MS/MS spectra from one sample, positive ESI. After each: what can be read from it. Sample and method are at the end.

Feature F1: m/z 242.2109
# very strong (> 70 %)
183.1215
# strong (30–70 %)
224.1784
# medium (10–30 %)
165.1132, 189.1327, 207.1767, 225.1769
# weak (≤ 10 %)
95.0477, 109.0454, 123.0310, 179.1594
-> Tentative composition C14H28NO2+. Some main peaks are unassigned, so the spectrum may be mixed. Observed at 12.0 min.

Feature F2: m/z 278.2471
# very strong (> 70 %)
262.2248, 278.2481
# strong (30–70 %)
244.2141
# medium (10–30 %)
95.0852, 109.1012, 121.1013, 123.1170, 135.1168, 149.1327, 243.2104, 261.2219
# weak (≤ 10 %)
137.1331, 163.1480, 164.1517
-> The ion is C18H32NO+. A better scan would help confirm this. Observed at 11.0 min.

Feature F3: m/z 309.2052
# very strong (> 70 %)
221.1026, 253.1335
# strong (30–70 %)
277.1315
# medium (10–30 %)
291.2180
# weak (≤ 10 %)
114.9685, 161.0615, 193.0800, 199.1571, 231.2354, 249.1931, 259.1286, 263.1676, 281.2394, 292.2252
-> The ion is C18H29O4+. A better scan would help confirm this. Some main peaks are unassigned, so the spectrum may be mixed. Observed at 10.9 min.

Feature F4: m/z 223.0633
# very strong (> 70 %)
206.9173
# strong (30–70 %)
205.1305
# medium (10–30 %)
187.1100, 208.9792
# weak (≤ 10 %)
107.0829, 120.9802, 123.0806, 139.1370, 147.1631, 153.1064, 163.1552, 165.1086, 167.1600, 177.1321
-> Likely siloxane background ion. A better scan would help confirm this. Observed at 12.3 min.

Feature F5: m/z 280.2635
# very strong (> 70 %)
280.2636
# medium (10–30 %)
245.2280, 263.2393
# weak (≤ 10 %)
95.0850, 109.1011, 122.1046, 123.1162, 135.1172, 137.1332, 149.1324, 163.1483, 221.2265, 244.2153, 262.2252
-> Tentative composition C18H34NO+. Observed at 10.9 min.

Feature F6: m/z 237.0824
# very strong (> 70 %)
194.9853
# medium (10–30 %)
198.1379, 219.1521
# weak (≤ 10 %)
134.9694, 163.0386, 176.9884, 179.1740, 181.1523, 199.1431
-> Likely calcium adduct ion: CaC8H21O3S+. A better scan would help confirm this. Observed at 10.8 min.

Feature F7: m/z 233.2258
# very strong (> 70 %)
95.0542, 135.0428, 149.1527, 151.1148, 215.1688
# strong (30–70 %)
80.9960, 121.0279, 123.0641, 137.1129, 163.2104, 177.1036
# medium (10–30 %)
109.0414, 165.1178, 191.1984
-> The ion is C17H29+. A better scan would help confirm this. Some main peaks are unassigned, so the spectrum may be mixed. Observed at 11.4 min.

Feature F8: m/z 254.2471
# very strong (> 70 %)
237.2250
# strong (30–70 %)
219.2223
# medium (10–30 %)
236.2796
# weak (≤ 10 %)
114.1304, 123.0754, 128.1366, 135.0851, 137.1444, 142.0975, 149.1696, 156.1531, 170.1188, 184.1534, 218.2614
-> Tentative composition C16H32NO+. Some main peaks are unassigned, so the spectrum may be mixed. Observed at 11.4 min.

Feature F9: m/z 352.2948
# very strong (> 70 %)
270.2426 [C16H32NO2+ (C4H6N2 lost)]
# strong (30–70 %)
130.0862 [C6H12NO2+], 335.2943 [C20H37N3O+•]
# medium (10–30 %)
299.0735, 304.2617, 316.2234, 334.2822, 336.8085
# weak (≤ 10 %)
165.1505, 254.3091, 255.7249
-> Tentative composition C20H38N3O2+. A better scan would help confirm this. Observed at 11.8 min.

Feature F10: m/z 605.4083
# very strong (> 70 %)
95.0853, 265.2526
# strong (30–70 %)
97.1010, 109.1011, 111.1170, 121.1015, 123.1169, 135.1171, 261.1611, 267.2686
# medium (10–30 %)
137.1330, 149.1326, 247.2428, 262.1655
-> Fragments with one fitting formula: 149.1326 C11H17+, 137.1330 C10H17+, 135.1171 C10H15+, 123.1169 C9H15+, 121.1015 C9H13+, 111.1170 C8H15+, 109.1011 C8H13+, 97.1010 C7H13+, 95.0853 C7H11+. Ranked ion formulas (unconfirmed): C41H53N2O2+ (score 0.14, explains 87%). Observed at 12.5 min.

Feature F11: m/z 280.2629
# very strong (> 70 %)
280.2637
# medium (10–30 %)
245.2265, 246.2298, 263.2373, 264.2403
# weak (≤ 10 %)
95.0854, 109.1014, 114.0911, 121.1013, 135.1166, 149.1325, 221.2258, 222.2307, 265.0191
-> Tentative composition C18H34NO+. Observed at 12.0 min.

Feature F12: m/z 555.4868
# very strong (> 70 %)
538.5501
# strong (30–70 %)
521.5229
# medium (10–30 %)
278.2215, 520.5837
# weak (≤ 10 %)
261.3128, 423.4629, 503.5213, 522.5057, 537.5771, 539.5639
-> Tentative composition C36H63N2O2+. A better scan would help confirm this. Some main peaks are unassigned, so the spectrum may be mixed. Observed at 11.3 min.

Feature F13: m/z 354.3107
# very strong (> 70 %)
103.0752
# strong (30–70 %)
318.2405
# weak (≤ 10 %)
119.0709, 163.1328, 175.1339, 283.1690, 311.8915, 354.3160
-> Likely siloxane background ion. A better scan would help confirm this. Observed at 11.9 min.

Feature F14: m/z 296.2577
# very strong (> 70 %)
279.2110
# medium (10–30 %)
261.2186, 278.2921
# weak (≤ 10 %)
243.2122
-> Tentative composition C18H34NO2+. Another ion of the same compound would help confirm this. Some main peaks are unassigned, so the spectrum may be mixed. Observed at 11.1 min.

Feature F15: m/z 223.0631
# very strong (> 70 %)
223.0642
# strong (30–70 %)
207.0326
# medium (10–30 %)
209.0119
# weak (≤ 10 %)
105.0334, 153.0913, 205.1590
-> Likely siloxane background ion. Observed at 11.2 min.

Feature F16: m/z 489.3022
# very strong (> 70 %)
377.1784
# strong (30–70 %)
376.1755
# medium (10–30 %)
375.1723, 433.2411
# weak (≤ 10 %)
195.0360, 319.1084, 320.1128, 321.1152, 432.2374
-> Tentative composition C29H44O4P+. The selected precursor is its M+2 isotope peak. Observed at 12.5 min.

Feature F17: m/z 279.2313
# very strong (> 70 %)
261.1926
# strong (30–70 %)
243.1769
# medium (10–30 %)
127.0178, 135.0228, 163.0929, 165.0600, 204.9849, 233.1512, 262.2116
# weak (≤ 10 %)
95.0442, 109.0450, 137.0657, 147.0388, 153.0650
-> The ion is C18H31O2+. A better scan would help confirm this. Some main peaks are unassigned, so the spectrum may be mixed. Observed at 12.7 min.

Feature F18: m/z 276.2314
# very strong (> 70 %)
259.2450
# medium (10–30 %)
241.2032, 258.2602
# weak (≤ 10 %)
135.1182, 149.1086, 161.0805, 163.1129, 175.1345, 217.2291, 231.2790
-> The ion is C18H30NO+. A better scan would help confirm this. Some main peaks are unassigned, so the spectrum may be mixed. Observed at 11.0 min.

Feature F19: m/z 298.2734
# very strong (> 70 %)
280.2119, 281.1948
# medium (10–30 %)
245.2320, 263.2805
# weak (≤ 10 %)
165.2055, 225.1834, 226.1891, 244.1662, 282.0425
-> Tentative composition C18H36NO2+. Some main peaks are unassigned, so the spectrum may be mixed. Observed at 11.8 min.

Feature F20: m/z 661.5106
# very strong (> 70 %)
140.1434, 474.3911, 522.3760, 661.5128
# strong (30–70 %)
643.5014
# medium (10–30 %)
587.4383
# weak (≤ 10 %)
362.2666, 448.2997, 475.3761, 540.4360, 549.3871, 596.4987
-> Precursor loses H2O to 643.5014. Fragments with one fitting formula: 140.1434 C9H18N+. Ranked ion formulas (unconfirmed): C37H70N2NaO6+ (score 0.10, explains 93%). Observed at 10.9 min.

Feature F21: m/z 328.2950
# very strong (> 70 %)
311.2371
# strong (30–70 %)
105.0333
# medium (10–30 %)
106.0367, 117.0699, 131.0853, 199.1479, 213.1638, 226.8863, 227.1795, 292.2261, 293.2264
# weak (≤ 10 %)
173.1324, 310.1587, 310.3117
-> Tentative composition C18H38N3O2+. A better scan would help confirm this. Observed at 12.2 min.

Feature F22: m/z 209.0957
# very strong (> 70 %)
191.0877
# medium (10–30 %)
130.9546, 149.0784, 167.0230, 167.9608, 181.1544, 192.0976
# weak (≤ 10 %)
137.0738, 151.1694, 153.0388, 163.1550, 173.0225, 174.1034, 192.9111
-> The ion is C15H13O+. A better scan would help confirm this. Observed at 11.3 min.

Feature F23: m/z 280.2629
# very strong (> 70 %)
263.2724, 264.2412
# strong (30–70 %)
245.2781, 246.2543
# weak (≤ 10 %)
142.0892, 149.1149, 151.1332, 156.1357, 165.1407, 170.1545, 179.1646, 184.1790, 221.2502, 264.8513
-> The ion is C18H34NO+. A better scan would help confirm this. Some main peaks are unassigned, so the spectrum may be mixed. Observed at 12.0 min.

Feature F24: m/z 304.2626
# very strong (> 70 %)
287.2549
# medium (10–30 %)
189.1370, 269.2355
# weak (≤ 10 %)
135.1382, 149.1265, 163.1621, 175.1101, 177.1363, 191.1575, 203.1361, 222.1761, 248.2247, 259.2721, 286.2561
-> Tentative composition C20H34NO+. Some main peaks are unassigned, so the spectrum may be mixed. Observed at 12.6 min.

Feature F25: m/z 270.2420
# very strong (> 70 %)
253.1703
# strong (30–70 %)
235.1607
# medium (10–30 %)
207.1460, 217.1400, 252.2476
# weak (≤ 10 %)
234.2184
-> The ion is C16H32NO2+. A better scan would help confirm this. Some main peaks are unassigned, so the spectrum may be mixed. Observed at 12.9 min.

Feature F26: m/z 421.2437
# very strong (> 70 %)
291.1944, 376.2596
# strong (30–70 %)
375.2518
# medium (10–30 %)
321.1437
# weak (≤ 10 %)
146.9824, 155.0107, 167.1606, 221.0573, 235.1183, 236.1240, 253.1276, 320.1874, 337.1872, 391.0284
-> Tentative composition C21H33N4O5+. This spectrum alone may not be enough to confirm it. Observed at 11.1 min.

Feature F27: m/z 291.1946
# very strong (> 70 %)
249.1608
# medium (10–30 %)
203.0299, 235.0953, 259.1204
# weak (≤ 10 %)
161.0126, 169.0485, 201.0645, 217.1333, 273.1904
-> The ion is C18H27O3+. A better scan would help confirm this. Some main peaks are unassigned, so the spectrum may be mixed. Observed at 12.2 min.

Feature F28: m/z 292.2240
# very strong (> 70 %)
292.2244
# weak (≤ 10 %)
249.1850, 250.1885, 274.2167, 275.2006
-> The ion is C16H31NNaO2+. Another ion of the same compound would help confirm this. Observed at 11.4 min.

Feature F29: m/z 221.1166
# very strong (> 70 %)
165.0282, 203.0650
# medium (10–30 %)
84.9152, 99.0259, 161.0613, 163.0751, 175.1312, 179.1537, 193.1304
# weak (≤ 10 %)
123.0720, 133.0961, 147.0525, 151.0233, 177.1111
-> The ion is C13H17O3+. A better scan would help confirm this. Some main peaks are unassigned, so the spectrum may be mixed. Observed at 10.9 min.

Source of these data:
Organism or sample type: Homo sapiens
Acquired on: LTQ Orbitrap Velos
Study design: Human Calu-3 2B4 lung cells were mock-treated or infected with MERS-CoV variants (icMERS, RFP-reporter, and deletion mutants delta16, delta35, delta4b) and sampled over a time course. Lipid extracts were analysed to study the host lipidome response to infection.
Treatment: MERS-CoV delta4b mutant infection
Method: lipidomics, positive mode
Material: Calu-3 2B4 cells
Time: 3 hours
Dataset: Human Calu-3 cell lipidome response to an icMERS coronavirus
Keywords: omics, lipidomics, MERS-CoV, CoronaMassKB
